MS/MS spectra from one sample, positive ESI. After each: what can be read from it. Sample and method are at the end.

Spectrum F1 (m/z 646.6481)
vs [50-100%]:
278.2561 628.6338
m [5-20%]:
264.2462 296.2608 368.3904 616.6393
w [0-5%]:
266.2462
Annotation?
Ion formula probably C43H84NO2+. This scan alone may not settle the call. It comes off at 25.4 min.

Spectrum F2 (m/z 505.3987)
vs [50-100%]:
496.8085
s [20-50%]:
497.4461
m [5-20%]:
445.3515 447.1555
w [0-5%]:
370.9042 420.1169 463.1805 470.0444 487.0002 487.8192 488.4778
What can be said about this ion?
Ion formula probably C30H53N2O4+. This scan alone may not settle the call. Much of the strong signal is not assigned to this ion. It comes off at 24.9 min.

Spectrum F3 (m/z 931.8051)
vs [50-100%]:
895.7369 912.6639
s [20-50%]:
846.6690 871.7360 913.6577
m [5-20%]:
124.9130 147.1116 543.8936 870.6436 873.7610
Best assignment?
Ion formula probably C57H107N2O7+. Another ion of the same compound would help confirm this. It comes off at 25.7 min.

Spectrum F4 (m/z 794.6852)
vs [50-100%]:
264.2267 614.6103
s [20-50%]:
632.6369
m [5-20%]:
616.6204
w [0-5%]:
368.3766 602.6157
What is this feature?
Tentatively the lipid HexCer 42:1;O2 (C48H93NO8, [M+H-H2O]+). (p = 0.62). It comes off at 24.3 min.
Assigned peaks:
  614.6103 C38H80NO4+
  632.6369 C42H82NO2+

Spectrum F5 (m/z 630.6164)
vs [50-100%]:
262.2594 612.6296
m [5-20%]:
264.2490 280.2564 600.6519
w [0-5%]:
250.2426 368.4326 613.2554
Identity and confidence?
Ion formula C42H80NO2+; adduct and structure open. This scan alone may not settle the call. Much of the strong signal is not assigned to this ion. It comes off at 24.5 min.

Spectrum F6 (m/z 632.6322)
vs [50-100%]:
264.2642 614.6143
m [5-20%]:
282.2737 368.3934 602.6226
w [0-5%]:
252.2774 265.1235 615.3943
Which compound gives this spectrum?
Ion formula probably C42H82NO2+. This scan alone may not settle the call. It comes off at 25.1 min.

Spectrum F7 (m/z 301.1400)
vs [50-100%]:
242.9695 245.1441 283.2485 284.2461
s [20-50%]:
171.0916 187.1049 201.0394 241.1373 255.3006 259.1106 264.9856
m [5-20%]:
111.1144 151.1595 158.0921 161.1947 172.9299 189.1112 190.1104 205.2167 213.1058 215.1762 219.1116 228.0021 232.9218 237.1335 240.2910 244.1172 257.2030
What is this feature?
Ion formula C16H22NaO4+; adduct and structure open. Another ion of the same compound would help confirm this. It comes off at 24.7 min.

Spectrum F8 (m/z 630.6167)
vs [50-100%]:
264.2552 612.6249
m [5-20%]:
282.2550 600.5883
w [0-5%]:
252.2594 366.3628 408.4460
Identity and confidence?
Ion formula C42H80NO2+; adduct and structure open. This scan alone may not settle the call. Much of the strong signal is not assigned to this ion. It comes off at 24.3 min.

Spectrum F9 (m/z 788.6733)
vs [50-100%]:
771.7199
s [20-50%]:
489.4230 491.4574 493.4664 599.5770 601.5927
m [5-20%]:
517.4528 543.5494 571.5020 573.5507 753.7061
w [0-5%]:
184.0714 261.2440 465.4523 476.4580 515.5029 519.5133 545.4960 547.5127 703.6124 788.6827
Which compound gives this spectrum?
Ion formula probably C49H90NO6+. It comes off at 25.5 min.

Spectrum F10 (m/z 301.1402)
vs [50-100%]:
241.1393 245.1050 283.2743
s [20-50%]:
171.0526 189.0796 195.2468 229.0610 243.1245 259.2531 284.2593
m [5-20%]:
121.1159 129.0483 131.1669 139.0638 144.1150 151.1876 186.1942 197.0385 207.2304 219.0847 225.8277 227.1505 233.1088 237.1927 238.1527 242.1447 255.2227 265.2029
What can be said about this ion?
Ion formula C16H22NaO4+; adduct and structure open. Another ion of the same compound would help confirm this. It comes off at 25.3 min.

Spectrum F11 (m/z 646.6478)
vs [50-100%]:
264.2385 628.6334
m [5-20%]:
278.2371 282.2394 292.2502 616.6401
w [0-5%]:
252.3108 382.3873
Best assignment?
Ion formula probably C43H84NO2+. This scan alone may not settle the call. It comes off at 25.6 min.

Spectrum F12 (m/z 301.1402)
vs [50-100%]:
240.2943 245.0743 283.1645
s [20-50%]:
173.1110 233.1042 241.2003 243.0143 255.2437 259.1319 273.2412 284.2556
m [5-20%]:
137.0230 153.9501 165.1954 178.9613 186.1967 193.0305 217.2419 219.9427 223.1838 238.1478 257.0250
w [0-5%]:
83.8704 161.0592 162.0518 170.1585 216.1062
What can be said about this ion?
Ion formula probably C16H22NaO4+. This scan alone may not settle the call. It comes off at 25.6 min.

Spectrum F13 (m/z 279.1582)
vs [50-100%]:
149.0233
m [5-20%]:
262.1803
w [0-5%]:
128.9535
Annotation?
Likely formula C16H22O4 ([M+H]+, ion C16H23O4+). Class: Benzene and substituted derivatives. (p = 0.98). It comes off at 24.7 min.
Assigned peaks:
  149.0233 C8H5O3+
Candidates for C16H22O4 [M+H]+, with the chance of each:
  Dibutyl phthalate, CCCCOC(=O)c1ccccc1C(=O)OCCCC 0.30
  Diisobutyl phthalate, CC(C)COC(=O)c1ccccc1C(=O)OCC(C)C 0.11
  MEHP, CCCCC(CC)COC(=O)c1ccccc1C(=O)O 0.07
  Octyl hydrogen phthalate, CCCCCCCCOC(=O)c1ccccc1C(=O)O 0.05
  not listed 0.47

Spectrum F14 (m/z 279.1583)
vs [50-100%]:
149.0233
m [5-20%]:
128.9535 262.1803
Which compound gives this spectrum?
Likely formula C16H22O4 ([M+H]+, ion C16H23O4+). Class: Benzene and substituted derivatives. (p = 0.98). It comes off at 25.4 min.
Assigned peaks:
  149.0233 C8H5O3+
Candidates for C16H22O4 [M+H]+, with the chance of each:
  Dibutyl phthalate, CCCCOC(=O)c1ccccc1C(=O)OCCCC 0.30
  Diisobutyl phthalate, CC(C)COC(=O)c1ccccc1C(=O)OCC(C)C 0.11
  MEHP, CCCCC(CC)COC(=O)c1ccccc1C(=O)O 0.07
  Octyl hydrogen phthalate, CCCCCCCCOC(=O)c1ccccc1C(=O)O 0.05
  not listed 0.47

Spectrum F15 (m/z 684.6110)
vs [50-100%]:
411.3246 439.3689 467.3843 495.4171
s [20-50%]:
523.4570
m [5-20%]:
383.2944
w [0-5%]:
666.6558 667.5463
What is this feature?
Ion formula C41H82NO6+; adduct and structure open. This scan alone may not settle the call. Much of the strong signal is not assigned to this ion. It comes off at 25.1 min.

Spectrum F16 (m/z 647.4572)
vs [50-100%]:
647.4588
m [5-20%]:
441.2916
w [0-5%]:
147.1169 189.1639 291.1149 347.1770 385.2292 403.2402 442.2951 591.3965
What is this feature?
[M+H]+ of C42H63O3P; best candidate, uncertain: Irgafos 168, CC(C)(C)c1ccc(OP(Oc2ccc(C(C)(C)C)cc2C(C)(C)C)Oc2ccc(C(C)(C)C)cc2C(C)(C)C)c(C(C)(C)C)c1. Class: Benzene and substituted derivatives. (p = 0.61). It comes off at 24.5 min.
Assigned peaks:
  147.1169 C11H15+
  189.1639 C14H21+
  291.1149 C16H20O3P+
  347.1770 C20H28O3P+
  403.2402 C24H36O3P+
  591.3965 C38H56O3P+ loss of C4H8
  647.4588 C42H64O3P+ precursor
Candidates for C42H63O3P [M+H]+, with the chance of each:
  Irgafos 168, CC(C)(C)c1ccc(OP(Oc2ccc(C(C)(C)C)cc2C(C)(C)C)Oc2ccc(C(C)(C)C)cc2C(C)(C)C)c(C(C)(C)C)c1 0.61
  tris(3,5-ditert-butylphenyl) phosphite, CC(C)(C)c1cc(OP(Oc2cc(C(C)(C)C)cc(C(C)(C)C)c2)Oc2cc(C(C)(C)C)cc(C(C)(C)C)c2)cc(C(C)(C)C)c1 0.07
  not listed 0.32

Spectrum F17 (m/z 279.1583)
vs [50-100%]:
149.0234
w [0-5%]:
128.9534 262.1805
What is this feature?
Likely formula C16H22O4 ([M+H]+, ion C16H23O4+). Class: Benzene and substituted derivatives. (p = 0.98). It comes off at 25.7 min.
Assigned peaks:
  149.0234 C8H5O3+
Candidates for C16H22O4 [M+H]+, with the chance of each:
  Dibutyl phthalate, CCCCOC(=O)c1ccccc1C(=O)OCCCC 0.30
  Diisobutyl phthalate, CC(C)COC(=O)c1ccccc1C(=O)OCC(C)C 0.11
  MEHP, CCCCC(CC)COC(=O)c1ccccc1C(=O)O 0.07
  Octyl hydrogen phthalate, CCCCCCCCOC(=O)c1ccccc1C(=O)O 0.05
  not listed 0.47

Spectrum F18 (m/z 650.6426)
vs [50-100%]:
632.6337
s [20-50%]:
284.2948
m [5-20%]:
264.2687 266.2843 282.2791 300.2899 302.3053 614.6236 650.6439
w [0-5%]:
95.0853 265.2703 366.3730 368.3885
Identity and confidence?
Tentatively the lipid Cer 42:1;O2 (C42H83NO3, [M+H]+). (p = 0.67). It comes off at 24.7 min.
Assigned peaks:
  264.2687 C18H34N+
  266.2843 C18H36N+
  282.2791 C18H36NO+
  284.2948 C18H38NO+
  300.2899 C18H38NO2+
  302.3053 C18H40NO2+
  614.6236 C42H80NO+ loss of 2 H2O
  632.6337 C42H82NO2+ loss of H2O
  650.6439 C42H84NO3+ precursor

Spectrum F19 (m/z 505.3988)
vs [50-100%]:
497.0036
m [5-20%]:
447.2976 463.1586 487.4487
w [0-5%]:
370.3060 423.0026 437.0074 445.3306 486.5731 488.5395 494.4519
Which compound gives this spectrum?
Ion formula probably C30H53N2O4+. This scan alone may not settle the call. Much of the strong signal is not assigned to this ion. It comes off at 25.3 min.

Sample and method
Source: Homo sapiens
Mass spectrometer: LTQ Velos ETD
Preparation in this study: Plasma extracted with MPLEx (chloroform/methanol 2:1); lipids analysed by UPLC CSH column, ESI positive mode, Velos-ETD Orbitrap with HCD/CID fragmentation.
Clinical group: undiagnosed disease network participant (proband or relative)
Method: LC-MS/MS lipidomics, positive mode
Material: blood plasma
Study: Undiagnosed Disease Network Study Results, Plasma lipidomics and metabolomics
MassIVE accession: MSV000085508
